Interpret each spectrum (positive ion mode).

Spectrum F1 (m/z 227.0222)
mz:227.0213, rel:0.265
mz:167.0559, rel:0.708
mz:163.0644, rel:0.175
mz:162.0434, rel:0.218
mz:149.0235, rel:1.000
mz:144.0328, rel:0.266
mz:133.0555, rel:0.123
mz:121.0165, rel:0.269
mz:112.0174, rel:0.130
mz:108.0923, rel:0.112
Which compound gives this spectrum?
Reads as siloxane background ion. The spectrum may be mixed. It comes off at 2.5 min.

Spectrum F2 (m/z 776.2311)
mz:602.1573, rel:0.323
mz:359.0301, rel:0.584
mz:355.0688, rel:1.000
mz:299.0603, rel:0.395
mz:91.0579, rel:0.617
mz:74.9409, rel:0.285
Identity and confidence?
Reads as siloxane background ion. It comes off at 2.5 min.

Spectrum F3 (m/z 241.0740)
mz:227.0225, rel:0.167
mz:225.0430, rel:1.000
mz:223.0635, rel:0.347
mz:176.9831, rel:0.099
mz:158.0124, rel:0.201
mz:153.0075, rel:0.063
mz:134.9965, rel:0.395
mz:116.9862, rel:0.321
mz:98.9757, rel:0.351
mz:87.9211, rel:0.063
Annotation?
Reads as siloxane background ion. It comes off at 2.6 min.

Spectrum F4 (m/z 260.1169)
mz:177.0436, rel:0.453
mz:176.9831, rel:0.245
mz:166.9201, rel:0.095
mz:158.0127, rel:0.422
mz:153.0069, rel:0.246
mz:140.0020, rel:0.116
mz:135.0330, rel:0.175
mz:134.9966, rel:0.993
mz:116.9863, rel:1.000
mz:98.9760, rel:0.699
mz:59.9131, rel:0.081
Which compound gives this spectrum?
Reads as calcium adduct ion (CaC10H22NO4+). It comes off at 2.6 min.

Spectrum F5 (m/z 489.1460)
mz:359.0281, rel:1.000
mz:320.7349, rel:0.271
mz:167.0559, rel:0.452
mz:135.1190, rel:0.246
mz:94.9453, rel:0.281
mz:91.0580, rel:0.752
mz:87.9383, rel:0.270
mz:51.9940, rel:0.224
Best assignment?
Reads as siloxane background ion. It comes off at 2.6 min.

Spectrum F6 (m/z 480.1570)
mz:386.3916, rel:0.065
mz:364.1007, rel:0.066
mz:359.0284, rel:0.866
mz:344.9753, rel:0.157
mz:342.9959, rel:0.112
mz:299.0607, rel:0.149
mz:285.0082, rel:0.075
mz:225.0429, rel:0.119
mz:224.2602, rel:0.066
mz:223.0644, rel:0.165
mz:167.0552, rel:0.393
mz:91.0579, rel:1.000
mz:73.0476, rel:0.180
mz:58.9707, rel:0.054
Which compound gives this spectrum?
Reads as siloxane background ion. It comes off at 2.6 min.

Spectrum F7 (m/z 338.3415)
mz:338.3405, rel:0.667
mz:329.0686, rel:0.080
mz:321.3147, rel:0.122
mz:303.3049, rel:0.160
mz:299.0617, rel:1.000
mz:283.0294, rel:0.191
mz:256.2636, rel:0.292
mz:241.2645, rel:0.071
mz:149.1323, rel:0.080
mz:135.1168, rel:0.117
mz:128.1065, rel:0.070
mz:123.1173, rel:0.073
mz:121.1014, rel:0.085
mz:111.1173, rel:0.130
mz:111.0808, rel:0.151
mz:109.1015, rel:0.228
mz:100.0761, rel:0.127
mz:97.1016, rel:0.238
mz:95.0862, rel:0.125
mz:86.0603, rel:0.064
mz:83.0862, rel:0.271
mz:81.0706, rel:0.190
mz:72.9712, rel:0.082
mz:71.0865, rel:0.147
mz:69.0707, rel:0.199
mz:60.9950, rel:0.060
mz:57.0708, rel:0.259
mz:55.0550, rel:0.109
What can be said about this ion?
Neutral losses: NH3 to 321.3147, H2O + NH3 to 303.3049. It comes off at 2.6 min.

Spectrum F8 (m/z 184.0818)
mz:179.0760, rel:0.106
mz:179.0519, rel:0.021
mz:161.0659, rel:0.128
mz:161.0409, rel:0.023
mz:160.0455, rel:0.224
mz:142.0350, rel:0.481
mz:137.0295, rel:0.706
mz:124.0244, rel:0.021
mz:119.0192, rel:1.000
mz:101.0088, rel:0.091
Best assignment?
Reads as magnesium adduct ion (MgC7H14NO3+). It comes off at 2.6 min.

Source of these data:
Source: Homo sapiens
Instrument: Thermo Scientific Q Exactive Orbitrap
Study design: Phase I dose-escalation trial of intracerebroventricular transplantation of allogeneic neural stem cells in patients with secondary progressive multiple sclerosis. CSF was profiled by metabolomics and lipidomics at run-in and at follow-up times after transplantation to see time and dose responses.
Sample metadata: time: run-in start (before transplantation); clinical group: secondary progressive multiple sclerosis; material: cerebrospinal fluid; treatment: intracerebroventricular transplantation of allogeneic neural stem cells; method: lipidomics positive mode
Study: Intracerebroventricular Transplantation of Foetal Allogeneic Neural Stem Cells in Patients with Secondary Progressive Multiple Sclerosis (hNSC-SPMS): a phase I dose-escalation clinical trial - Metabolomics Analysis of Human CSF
